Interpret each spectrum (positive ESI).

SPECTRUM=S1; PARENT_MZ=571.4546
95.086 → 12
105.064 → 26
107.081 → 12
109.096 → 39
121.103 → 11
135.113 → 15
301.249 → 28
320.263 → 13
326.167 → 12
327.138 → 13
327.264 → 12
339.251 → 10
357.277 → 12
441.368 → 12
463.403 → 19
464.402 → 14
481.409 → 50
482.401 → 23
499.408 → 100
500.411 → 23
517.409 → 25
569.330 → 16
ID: Small ions: 105.064 C3H9N2O2+, 95.086 C7H11+. Formula: undetermined. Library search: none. Retention time: 16.8 min.

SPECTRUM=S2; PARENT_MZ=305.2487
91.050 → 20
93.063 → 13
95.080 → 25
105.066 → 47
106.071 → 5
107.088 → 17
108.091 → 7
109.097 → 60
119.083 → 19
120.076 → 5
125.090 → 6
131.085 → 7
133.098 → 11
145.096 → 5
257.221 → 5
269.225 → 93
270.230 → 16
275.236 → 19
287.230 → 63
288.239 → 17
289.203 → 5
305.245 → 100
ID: Composition C20H33O2+; not identified further. Some main peaks are unassigned, so the spectrum may be mixed. Retention time: 16.7 min.

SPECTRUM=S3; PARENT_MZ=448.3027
107.039 → 10
109.094 → 13
159.160 → 10
265.165 → 9
293.224 → 10
304.227 → 12 = C19H30NO2+ loss of C7H12O3
337.248 → 29 = C24H33O+ loss of C2H9NO4
338.247 → 15 = C23H32NO+ loss of C3H10O4
339.263 → 23 = C24H35O+ loss of C2H7NO4
355.263 → 22 = C24H35O2+ loss of C2H7NO3
360.244 → 11
404.200 → 11
412.282 → 100 = C26H38NO3+ loss of 2 H2O
413.301 → 20
414.304 → 85
415.304 → 14
429.306 → 13
430.293 → 55 = C26H40NO4+ loss of H2O
431.295 → 15
433.212 → 13
445.274 → 10
446.270 → 16
ID: Best ion formula, uncertain: C26H42NO5+. Likely class: Steroids and steroid derivatives. Retention time: 17.2 min.

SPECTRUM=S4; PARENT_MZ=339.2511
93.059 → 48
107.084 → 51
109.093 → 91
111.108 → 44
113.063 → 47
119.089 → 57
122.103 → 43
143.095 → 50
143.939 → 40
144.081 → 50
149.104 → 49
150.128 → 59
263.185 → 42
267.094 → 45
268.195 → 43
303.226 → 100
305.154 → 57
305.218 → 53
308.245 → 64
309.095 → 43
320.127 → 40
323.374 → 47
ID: Precursor loses 2 H2O to 303.226. Small ions: 150.128 C10H16N+. Formula: undetermined. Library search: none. Retention time: 17.3 min.

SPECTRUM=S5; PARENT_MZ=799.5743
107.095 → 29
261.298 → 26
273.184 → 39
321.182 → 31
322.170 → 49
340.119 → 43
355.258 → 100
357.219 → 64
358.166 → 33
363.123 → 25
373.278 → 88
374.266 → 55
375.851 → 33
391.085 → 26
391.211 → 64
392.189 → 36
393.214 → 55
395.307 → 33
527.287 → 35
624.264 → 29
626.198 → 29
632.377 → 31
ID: Composition C48H79O9+; not identified further. Another ion of the same compound would help confirm this. Some main peaks are unassigned, so the spectrum may be mixed. Retention time: 16.6 min.

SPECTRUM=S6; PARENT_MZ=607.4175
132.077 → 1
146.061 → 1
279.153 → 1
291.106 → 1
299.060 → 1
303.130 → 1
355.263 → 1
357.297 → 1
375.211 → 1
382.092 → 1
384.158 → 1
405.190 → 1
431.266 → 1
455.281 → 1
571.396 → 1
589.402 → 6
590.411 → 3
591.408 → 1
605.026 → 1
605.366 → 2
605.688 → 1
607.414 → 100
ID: Precursor loses H2O to 589.402, 2 H2O to 571.396. Formula: undetermined. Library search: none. Retention time: 16.8 min.

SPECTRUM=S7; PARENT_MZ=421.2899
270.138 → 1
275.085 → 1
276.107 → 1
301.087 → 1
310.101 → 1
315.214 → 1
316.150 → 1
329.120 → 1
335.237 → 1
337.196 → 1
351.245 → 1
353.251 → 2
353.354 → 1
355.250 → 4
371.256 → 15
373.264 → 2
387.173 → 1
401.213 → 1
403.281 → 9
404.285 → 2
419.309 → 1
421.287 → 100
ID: Candidate ion formulas, none certain: C20H41N2O7+ (score 0.57, explains 63%). If right, neutral C20H40N2O7, [M+H]+. Assuming C20H41N2O7+: fragments: 403.281 C20H39N2O6+, 373.264 C19H37N2O5+, 371.256 C19H35N2O5+, 353.251 C17H37O7+, 351.245 C16H35N2O6+, 337.196 C14H29N2O7+, 335.237 C17H35O6+, 315.214 C17H31O5+. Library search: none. Retention time: 16.5 min.

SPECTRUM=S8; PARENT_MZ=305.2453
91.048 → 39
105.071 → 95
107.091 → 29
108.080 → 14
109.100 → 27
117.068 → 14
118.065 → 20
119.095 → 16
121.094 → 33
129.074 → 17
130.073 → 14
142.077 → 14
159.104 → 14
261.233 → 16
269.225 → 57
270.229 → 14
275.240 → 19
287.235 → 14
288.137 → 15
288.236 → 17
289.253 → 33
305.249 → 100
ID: Precursor loses H2O to 287.235, 2 H2O to 269.225. Formula: undetermined. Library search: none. Retention time: 16.4 min.

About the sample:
Source: Bacteria (unidentified marine isolate)
Mass spectrometer: micrOTOF-Q II
Study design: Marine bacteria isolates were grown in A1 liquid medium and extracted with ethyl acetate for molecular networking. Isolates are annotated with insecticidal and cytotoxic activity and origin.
This injection: medium: A1 liquid medium; insecticidal activity class: C; extract: ethyl acetate; material: bacterial culture extract; method: C18 reverse phase, ESI positive, micrOTOF-Q II
Data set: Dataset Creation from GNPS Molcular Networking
